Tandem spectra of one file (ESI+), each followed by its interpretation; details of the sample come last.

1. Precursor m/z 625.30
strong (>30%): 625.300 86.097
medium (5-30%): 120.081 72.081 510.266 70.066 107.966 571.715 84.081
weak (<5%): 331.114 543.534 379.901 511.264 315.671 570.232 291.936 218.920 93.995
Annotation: Low-mass fragments fit 120.081 C8H10N+, 86.097 C5H12N+, 84.081 C5H10N+, 72.081 C4H10N+, 70.066 C4H8N+. Retention 12.6 min.

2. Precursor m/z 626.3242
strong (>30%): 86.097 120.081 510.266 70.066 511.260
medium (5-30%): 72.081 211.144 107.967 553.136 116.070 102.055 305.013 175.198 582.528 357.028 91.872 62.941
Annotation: Low-mass fragments fit 120.081 C8H10N+, 116.070 C5H10NO2+, 102.055 C4H8NO2+, 86.097 C5H12N+, 72.081 C4H10N+. Retention 12.6 min.

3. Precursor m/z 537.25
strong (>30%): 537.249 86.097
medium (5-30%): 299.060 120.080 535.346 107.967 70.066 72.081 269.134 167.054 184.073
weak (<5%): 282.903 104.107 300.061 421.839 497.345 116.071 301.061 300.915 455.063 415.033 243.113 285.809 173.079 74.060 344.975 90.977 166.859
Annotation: Low-mass fragments fit 120.080 C8H10N+, 116.071 C5H10NO2+, 104.107 C5H14NO+, 86.097 C5H12N+, 74.060 C3H8NO+, 72.081 C4H10N+, 70.066 C4H8N+. Retention 12.6 min.

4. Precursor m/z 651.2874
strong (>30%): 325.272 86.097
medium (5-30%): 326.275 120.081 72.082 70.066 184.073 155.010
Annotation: Low-mass fragments fit 120.081 C8H10N+, 86.097 C5H12N+. Retention 12.6 min.

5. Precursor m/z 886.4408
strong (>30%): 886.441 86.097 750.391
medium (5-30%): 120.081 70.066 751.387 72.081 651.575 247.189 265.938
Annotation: Low-mass fragments fit 120.081 C8H10N+, 86.097 C5H12N+, 72.081 C4H10N+, 70.066 C4H8N+. Retention 12.7 min.

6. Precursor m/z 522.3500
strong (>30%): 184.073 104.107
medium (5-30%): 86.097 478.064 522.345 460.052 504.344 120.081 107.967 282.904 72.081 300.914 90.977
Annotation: Low-mass fragments fit 120.081 C8H10N+, 104.107 C5H14NO+, 86.097 C5H12N+, 72.081 C4H10N+. Retention 12.7 min.

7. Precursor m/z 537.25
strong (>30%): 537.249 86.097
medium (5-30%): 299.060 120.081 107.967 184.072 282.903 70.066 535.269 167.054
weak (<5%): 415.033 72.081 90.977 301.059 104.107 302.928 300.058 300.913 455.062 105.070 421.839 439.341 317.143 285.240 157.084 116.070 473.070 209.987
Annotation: Low-mass fragments fit 120.081 C8H10N+, 116.070 C5H10NO2+, 105.070 C8H9+, 104.107 C5H14NO+, 86.097 C5H12N+, 72.081 C4H10N+, 70.066 C4H8N+. Retention 12.7 min.

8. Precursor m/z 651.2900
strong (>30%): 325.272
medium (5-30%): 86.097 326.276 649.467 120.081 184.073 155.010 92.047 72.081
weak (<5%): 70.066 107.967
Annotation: Low-mass fragments fit 120.081 C8H10N+, 86.097 C5H12N+, 72.081 C4H10N+. Retention 12.8 min.

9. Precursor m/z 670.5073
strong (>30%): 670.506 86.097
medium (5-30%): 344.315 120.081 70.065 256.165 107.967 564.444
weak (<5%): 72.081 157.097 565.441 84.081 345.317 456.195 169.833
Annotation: Low-mass fragments fit 120.081 C8H10N+, 86.097 C5H12N+, 84.081 C5H10N+, 72.081 C4H10N+, 70.065 C4H8N+. Retention 12.8 min.

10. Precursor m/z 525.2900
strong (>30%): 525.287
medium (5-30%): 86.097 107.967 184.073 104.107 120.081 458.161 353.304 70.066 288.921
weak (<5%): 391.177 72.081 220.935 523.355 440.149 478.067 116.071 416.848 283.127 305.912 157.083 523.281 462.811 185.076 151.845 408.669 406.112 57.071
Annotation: Low-mass fragments fit 120.081 C8H10N+, 116.071 C5H10NO2+, 104.107 C5H14NO+, 86.097 C5H12N+, 72.081 C4H10N+, 70.066 C4H8N+. Retention 12.8 min.

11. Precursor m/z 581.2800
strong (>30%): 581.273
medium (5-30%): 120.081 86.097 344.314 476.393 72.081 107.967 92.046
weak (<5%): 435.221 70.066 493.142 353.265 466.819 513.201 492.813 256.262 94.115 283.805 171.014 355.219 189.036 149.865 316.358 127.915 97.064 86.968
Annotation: Low-mass fragments fit 120.081 C8H10N+, 86.097 C5H12N+, 72.081 C4H10N+, 70.066 C4H8N+. Retention 12.8 min.

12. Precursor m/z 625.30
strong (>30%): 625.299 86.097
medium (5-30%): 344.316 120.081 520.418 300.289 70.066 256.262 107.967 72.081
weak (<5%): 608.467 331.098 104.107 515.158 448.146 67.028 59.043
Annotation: Low-mass fragments fit 120.081 C8H10N+, 104.107 C5H14NO+, 86.097 C5H12N+, 72.081 C4H10N+, 70.066 C4H8N+. Retention 12.8 min.

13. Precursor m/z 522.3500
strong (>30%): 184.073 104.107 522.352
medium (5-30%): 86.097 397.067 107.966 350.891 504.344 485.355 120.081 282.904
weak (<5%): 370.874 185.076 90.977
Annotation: Low-mass fragments fit 120.081 C8H10N+, 104.107 C5H14NO+, 86.097 C5H12N+. Retention 12.8 min.

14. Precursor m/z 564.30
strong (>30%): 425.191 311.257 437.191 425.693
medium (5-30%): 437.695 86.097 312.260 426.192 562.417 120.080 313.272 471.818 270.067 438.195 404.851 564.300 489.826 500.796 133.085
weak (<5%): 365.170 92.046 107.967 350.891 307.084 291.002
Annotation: Low-mass fragments fit 120.080 C8H10N+, 86.097 C5H12N+. Retention 12.9 min.

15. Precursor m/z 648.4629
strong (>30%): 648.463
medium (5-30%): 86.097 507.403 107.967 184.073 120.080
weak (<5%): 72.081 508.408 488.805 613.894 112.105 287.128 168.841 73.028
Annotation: Low-mass fragments fit 120.080 C8H10N+, 86.097 C5H12N+, 73.028 C3H5O2+, 72.081 C4H10N+. Retention 12.9 min.

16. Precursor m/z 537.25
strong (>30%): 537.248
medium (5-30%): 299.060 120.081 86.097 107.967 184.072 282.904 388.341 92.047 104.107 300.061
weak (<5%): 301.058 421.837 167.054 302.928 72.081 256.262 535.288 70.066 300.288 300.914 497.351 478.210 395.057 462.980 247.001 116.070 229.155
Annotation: Low-mass fragments fit 120.081 C8H10N+, 116.070 C5H10NO2+, 104.107 C5H14NO+, 86.097 C5H12N+, 72.081 C4H10N+, 70.066 C4H8N+. Retention 13.0 min.

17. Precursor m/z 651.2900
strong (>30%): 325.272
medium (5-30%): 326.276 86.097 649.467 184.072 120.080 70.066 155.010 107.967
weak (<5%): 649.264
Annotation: Low-mass fragments fit 120.080 C8H10N+, 86.097 C5H12N+, 70.066 C4H8N+. Retention 13.0 min.

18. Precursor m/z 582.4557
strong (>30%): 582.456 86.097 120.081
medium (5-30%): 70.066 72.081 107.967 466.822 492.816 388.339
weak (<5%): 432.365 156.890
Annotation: Low-mass fragments fit 120.081 C8H10N+, 86.097 C5H12N+, 72.081 C4H10N+, 70.066 C4H8N+. Retention 13.0 min.

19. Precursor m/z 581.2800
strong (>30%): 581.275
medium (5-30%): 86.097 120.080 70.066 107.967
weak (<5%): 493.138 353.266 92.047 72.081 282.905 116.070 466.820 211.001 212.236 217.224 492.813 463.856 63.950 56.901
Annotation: Low-mass fragments fit 120.080 C8H10N+, 116.070 C5H10NO2+, 86.097 C5H12N+, 72.081 C4H10N+, 70.066 C4H8N+. Retention 13.0 min.

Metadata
Source: Nostoc punctiforme
Mass spectrometer: Q Exactive
Preparation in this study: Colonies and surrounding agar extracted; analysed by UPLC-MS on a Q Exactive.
Run details: extract: agar surrounding colonies; strain: ATCC 29133 (PCC 73102); genotype: pks2 knockout
Data set: Nostoc punctiforme ATCC 29133
MassIVE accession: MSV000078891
